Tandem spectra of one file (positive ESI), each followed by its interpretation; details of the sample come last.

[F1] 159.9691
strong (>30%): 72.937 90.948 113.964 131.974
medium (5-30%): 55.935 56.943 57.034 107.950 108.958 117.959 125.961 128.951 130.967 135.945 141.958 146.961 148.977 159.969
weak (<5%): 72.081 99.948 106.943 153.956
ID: Reads as inorganic or metal-containing ion. (p = 0.80). Retention time: 0.6 min.

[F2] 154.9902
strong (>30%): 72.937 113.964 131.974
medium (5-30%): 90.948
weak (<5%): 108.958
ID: Reads as inorganic or metal-containing ion. (p = 0.80). Retention time: 0.9 min.

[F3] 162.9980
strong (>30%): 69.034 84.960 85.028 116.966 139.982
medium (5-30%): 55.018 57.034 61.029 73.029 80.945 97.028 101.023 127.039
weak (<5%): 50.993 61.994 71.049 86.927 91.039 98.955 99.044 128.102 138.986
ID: Reads as inorganic or metal-containing ion. A better scan would help confirm this. (p = 0.78). Retention time: 0.8 min.

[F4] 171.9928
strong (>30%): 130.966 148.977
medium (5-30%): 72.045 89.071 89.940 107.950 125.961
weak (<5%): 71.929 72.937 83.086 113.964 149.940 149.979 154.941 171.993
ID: Reads as inorganic or metal-containing ion. (p = 0.80). Retention time: 1.0 min.

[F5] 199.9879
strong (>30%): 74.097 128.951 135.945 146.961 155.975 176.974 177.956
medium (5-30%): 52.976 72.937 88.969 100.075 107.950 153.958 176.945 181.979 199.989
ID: Reads as inorganic or metal-containing ion. (p = 0.80). Retention time: 0.6 min.

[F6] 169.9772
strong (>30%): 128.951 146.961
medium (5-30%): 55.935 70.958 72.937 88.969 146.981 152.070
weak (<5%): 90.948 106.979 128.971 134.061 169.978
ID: Reads as inorganic or metal-containing ion. (p = 0.80). Retention time: 0.5 min.

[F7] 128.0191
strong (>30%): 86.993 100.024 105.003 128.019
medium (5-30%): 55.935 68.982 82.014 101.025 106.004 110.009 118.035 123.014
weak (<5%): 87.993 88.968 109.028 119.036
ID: Reads as magnesium adduct ion (MgC3H6NO3+). (p = 0.73). Retention time: 0.2 min.

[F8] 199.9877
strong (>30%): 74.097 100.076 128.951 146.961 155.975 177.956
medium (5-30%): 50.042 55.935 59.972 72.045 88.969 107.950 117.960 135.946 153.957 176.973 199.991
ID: Reads as inorganic or metal-containing ion. (p = 0.80). Retention time: 1.1 min.

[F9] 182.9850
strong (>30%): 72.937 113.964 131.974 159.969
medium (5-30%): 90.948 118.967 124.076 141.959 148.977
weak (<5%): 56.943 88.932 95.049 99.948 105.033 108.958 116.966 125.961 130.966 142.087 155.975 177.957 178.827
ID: Reads as inorganic or metal-containing ion. (p = 0.80). Retention time: 0.6 min.

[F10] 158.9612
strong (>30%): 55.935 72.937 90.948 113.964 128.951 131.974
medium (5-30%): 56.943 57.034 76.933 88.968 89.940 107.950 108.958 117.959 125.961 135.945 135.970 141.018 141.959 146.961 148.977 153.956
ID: Reads as inorganic or metal-containing ion. (p = 0.80). Retention time: 0.6 min.

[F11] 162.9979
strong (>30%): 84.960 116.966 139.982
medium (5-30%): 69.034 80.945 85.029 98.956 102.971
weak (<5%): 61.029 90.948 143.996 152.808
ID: Reads as inorganic or metal-containing ion. A better scan would help confirm this. (p = 0.78). Retention time: 1.3 min.

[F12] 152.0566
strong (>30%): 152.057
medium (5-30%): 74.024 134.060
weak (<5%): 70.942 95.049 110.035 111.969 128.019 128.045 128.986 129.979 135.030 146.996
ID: The ion is C5H6N5O+. Retention time: 0.4 min.

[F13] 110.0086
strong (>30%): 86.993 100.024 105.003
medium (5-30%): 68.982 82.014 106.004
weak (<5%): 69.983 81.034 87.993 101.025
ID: Reads as magnesium adduct ion (MgC3H4NO2+). (p = 0.96). Retention time: 0.2 min.

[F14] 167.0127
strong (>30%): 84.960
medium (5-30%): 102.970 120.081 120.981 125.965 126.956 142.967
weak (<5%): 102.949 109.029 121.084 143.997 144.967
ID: Reads as inorganic or metal-containing ion. (p = 0.80). Retention time: 0.6 min.

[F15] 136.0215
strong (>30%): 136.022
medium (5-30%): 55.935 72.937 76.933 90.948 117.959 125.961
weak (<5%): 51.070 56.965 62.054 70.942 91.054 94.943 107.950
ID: Reads as inorganic or metal-containing ion. (p = 0.80). Retention time: 1.5 min.

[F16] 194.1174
strong (>30%): 135.044 [C8H7O2+ (C3H9N lost)] 194.118 [C11H16NO2+ precursor]
medium (5-30%): 58.066 [C3H8N+] 188.924
weak (<5%): 107.049 136.048 170.914
ID: Tentatively (4-carboxyphenyl)methyl-trimethylazanium, C[N+](C)(C)Cc1ccc(C(=O)O)cc1 or a related isomer (C11H16NO2, [M]+). (p = 0.52). Retention time: 1.5 min.
Ranked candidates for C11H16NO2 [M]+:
(4-carboxyphenyl)methyl-trimethylazanium, C[N+](C)(C)Cc1ccc(C(=O)O)cc1 (0.48)
(3-carboxyphenyl)methyl-trimethylazanium, C[N+](C)(C)Cc1cccc(C(=O)O)c1 (0.06)
not listed (0.46)

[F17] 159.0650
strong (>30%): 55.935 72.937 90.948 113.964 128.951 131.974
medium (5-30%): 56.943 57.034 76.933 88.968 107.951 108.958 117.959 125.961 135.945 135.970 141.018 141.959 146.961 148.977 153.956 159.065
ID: Tentative composition C7H11O4+. A better scan would help confirm this. Much of the strong signal is not assigned to this ion. Retention time: 0.5 min.

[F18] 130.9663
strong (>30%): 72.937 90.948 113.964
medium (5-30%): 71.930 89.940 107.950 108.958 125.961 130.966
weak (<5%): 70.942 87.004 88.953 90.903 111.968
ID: Reads as inorganic or metal-containing ion. (p = 0.80). Retention time: 1.1 min.

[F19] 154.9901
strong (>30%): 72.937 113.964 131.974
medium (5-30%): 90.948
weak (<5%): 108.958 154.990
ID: Reads as inorganic or metal-containing ion. (p = 0.80). Retention time: 1.4 min.

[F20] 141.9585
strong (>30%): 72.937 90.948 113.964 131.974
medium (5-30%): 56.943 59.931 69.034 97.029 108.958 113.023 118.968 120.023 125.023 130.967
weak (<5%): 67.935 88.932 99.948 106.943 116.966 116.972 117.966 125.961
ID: Reads as inorganic or metal-containing ion. (p = 0.80). Retention time: 0.6 min.

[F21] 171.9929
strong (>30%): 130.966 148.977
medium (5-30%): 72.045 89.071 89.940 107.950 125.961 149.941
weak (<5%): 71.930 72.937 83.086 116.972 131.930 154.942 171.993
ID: Reads as inorganic or metal-containing ion. (p = 0.80). Retention time: 1.5 min.

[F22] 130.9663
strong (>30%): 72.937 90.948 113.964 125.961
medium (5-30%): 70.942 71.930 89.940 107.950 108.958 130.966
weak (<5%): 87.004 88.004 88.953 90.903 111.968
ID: Reads as inorganic or metal-containing ion. (p = 0.80). Retention time: 0.6 min.

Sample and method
Instrument: Q Exactive
Preparation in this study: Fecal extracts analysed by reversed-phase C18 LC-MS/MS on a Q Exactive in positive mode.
Sample metadata: run type: medium control
Data set: ONR Primary - Rat - fecal
